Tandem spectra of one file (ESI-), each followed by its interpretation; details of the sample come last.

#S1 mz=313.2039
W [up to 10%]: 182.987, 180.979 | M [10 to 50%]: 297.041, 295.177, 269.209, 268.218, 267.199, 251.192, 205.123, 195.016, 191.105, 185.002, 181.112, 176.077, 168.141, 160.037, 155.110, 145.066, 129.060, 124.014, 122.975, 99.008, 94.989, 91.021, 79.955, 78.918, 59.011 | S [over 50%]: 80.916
Losses from the precursor: CH2O2 to 267.199. By mass alone: 155.110 C9H15O2-. Formula: undetermined. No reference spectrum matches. RT = 59 s

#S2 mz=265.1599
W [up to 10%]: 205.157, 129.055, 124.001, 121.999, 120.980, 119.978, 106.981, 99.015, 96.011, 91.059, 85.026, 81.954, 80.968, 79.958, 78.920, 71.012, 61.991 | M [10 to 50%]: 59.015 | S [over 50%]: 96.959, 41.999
By mass alone: 96.011 C4H2NO2-, 59.015 C2H3O2-. Formula: undetermined. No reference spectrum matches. The spectrum may be mixed. RT = 63 s

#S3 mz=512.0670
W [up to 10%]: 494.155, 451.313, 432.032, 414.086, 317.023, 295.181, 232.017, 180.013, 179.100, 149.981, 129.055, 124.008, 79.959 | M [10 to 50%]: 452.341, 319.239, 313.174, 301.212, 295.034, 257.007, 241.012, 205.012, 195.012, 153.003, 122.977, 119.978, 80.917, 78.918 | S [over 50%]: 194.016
Ion formula probably C24H19ClN3O6S-. The spectrum may be mixed. RT = 60 s.
Peaks:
  124.008 C2H6NO3S-
  153.003 C7H5O2S-
  180.013 C8H6NO2S-

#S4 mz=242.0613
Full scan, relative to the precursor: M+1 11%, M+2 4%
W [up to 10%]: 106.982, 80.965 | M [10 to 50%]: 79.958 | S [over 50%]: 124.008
Candidate ion formulas, none certain: C9H12N3O3S- (100% of fragment height). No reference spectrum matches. RT = 61 s

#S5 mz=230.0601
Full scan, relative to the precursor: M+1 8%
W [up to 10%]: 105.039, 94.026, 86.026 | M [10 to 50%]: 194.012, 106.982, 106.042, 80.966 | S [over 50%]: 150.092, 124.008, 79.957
By mass alone: 86.026 C3H4NO2-. Candidate ion formulas, none certain: C6H17NO4PS- (78% of fragment height). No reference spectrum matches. RT = 59 s

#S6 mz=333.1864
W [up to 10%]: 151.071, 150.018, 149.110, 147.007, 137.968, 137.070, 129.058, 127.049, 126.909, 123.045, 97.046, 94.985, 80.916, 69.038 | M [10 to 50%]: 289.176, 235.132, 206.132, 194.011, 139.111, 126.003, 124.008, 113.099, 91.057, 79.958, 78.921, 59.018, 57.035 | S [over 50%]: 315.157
By mass alone: 57.035 C3H5O-. Formula: undetermined. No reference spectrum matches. RT = 60 s

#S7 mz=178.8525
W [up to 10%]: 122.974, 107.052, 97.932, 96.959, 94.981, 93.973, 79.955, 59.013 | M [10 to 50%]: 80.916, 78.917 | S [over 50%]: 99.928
Reads as inorganic or metal-containing ion. RT = 59 s

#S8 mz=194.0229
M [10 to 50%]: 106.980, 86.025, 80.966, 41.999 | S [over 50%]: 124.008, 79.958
By mass alone: 86.025 C3H4NO2-. Candidate ion formulas, none certain: C4H8N3O4S- (95% of fragment height). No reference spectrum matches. RT = 59 s

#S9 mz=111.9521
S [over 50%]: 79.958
Reads as inorganic or metal-containing ion. RT = 64 s

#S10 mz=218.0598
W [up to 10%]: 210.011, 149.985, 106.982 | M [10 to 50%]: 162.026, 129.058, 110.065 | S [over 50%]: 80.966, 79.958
Ion formula probably C7H12N3O3S-. RT = 64 s.
Peaks:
  80.966 HO3S-
  106.982 C2H3O3S-
  129.058 C6H9O3- (CH3N3S lost)
  162.026 C5H8NO3S- (C2H4N2 lost)

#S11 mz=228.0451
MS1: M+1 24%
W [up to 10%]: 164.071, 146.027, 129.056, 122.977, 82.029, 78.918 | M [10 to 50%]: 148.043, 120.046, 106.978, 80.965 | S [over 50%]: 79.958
Formula: undetermined. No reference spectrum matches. RT = 61 s

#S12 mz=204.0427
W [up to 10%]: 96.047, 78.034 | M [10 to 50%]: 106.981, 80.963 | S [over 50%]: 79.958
Reads as inorganic or metal-containing ion. RT = 63 s

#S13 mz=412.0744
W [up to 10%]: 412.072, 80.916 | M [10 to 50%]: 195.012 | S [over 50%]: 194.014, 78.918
Reads as inorganic or metal-containing ion. RT = 59 s

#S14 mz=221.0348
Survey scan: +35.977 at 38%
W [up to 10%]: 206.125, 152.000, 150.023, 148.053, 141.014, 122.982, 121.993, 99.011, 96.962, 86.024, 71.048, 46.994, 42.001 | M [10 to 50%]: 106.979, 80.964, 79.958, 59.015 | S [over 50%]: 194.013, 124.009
By mass alone: 86.024 C3H4NO2-, 59.015 C2H3O2-. Formula: undetermined. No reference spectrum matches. RT = 64 s

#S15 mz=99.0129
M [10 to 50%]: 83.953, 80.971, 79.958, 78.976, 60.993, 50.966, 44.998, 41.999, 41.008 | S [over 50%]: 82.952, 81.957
Reads as inorganic or metal-containing ion. RT = 63 s

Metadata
Species: Haliotis discus hannai
Acquired on: ABI Sciex 5600 TripleTOF
Study design: Juvenile Pacific abalone were acclimated at 10 °C or 30 °C for 62 days, then exposed to acute 31 °C heat stress. Hepatopancreas metabolomes were compared before and after heat exposure to study metabolic adaptation to heat.
Treatment: 31 °C acute heat for 3 hours
Material: hepatopancreas
Acclimation: 30 °C for 62 days
Method: negative ion mode, HILIC
Sample metadata: chromatography: HILIC; Acquity UPLC BEH Amide (100 x 2.1mm, 1.7µm)
Project: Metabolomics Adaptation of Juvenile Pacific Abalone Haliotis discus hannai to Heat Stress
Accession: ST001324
